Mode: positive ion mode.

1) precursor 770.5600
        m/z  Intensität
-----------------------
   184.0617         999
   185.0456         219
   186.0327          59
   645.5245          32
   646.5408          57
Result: Ion formula probably C43H79NO8P+. The selected precursor is its M+2 isotope peak. tR 1067 s.

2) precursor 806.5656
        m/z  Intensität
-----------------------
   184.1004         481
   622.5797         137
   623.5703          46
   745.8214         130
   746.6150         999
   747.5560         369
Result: Ion formula probably C46H81NO8P+. A better scan would help confirm this. tR 1070 s.

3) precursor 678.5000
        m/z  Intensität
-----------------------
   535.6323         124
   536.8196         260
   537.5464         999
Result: Likely inorganic or metal-containing ion. Estimated probability 0.65. tR 1089 s.

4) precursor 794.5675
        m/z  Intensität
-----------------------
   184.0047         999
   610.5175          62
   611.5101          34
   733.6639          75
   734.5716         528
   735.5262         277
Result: Ion formula probably C45H81NO8P+. A better scan would help confirm this. tR 1093 s.

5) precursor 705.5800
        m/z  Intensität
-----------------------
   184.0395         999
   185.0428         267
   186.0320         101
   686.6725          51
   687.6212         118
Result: Ion formula probably C40H82O7P+. A better scan would help confirm this. Some main peaks are unassigned, so the spectrum may be mixed. tR 1113 s.

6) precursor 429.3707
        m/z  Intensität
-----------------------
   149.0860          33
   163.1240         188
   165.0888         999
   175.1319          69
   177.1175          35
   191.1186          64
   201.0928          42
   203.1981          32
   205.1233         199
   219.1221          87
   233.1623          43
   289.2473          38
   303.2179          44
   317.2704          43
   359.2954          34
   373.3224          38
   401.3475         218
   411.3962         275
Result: Ion formula C29H49O2+; adduct and structure open. A better scan would help confirm this. Some main peaks are unassigned, so the spectrum may be mixed. tR 1149 s.

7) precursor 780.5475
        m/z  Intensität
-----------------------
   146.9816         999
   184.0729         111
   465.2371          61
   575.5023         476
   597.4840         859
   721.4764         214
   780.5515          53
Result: C42H80NNaO8P+; most likely C42H80NO8P as [M+Na]+. No structure assigned. Class: Glycerophospholipids. Estimated probability 0.83. tR 1150 s.
Peak formulas, by exact mass: 146.9816 C2H5NaO4P+; 465.2371 C23H39NaO6P+; 721.4764 C39H71NaO8P+; 780.5515 C42H80NNaO8P+ precursor

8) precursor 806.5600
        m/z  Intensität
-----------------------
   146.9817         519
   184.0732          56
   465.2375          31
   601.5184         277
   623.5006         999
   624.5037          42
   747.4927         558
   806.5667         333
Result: Ion formula probably C44H82NNaO8P+. Class: Glycerophospholipids. Estimated probability 0.74. tR 1152 s.
Peak formulas, by exact mass: 146.9817 C2H5NaO4P+; 601.5184 C39H69O4+; 747.4927 C41H73NaO8P+; 806.5667 C44H82NNaO8P+ precursor

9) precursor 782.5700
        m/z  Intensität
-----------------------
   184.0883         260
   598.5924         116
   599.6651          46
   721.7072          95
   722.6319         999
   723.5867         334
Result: Ion formula probably C44H81NO8P+. A better scan would help confirm this. Some main peaks are unassigned, so the spectrum may be mixed. tR 1153 s.

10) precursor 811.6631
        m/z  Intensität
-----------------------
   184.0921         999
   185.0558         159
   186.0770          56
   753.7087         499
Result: Ion formula probably C47H92N2O6P+. A better scan would help confirm this. Some main peaks are unassigned, so the spectrum may be mixed. tR 1168 s.

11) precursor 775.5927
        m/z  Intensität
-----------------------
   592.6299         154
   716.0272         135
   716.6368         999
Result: Ion formula probably C42H84N2O8P+. A better scan would help confirm this. Some main peaks are unassigned, so the spectrum may be mixed. tR 1168 s.

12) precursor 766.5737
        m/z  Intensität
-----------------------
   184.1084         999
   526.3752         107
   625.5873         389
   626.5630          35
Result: Ion formula probably C44H81NO7P+. A better scan would help confirm this. Estimated probability 0.70. tR 1180 s.
Peak formulas, by exact mass: 184.1084 C6H19NO3P+; 526.3752 C30H55O5P+•

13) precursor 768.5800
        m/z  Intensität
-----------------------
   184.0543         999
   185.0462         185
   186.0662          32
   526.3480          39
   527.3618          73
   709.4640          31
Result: Ion formula probably C44H81NO7P+. The selected precursor is its M+2 isotope peak. tR 1184 s.

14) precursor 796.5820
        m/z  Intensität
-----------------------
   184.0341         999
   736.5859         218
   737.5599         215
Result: Ion formula probably C45H83NO8P+. tR 1185 s.

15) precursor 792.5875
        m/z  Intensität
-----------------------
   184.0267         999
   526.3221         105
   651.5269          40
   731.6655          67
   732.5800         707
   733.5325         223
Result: Ion formula probably C46H83NO7P+. tR 1198 s.

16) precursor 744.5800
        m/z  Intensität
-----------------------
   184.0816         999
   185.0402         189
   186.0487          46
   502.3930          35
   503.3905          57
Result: Ion formula probably C42H81NO7P+. The selected precursor is its M+2 isotope peak. tR 1201 s.

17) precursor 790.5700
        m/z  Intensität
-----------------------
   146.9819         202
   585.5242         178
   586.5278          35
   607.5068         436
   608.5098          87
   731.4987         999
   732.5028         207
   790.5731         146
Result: C44H82NNaO7P+; most likely C44H82NO7P as [M+Na]+. No structure assigned. Class: Glycerophospholipids. Estimated probability 0.74. tR 1201 s.
Peak formulas, by exact mass: 146.9819 C2H5NaO4P+; 585.5242 C39H69O3+; 731.4987 C41H73NaO7P+; 790.5731 C44H82NNaO7P+ precursor

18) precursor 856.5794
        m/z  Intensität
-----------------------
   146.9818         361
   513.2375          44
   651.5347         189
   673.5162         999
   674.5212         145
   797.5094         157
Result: Tentatively the lipid PC 40:6 (C48H84NO8P, [M+Na]+). Estimated probability 0.61. tR 1217 s.
Peak formulas, by exact mass: 146.9818 C2H5NaO4P+; 513.2375 C27H39NaO6P+; 651.5347 C43H71O4+; 797.5094 C45H75NaO8P+

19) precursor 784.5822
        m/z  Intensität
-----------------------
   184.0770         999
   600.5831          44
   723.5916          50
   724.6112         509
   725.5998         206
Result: Ion formula C44H83NO8P+; adduct and structure open. tR 1219 s.

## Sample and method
Mass spectrometer: LTQ Velos ETD
Study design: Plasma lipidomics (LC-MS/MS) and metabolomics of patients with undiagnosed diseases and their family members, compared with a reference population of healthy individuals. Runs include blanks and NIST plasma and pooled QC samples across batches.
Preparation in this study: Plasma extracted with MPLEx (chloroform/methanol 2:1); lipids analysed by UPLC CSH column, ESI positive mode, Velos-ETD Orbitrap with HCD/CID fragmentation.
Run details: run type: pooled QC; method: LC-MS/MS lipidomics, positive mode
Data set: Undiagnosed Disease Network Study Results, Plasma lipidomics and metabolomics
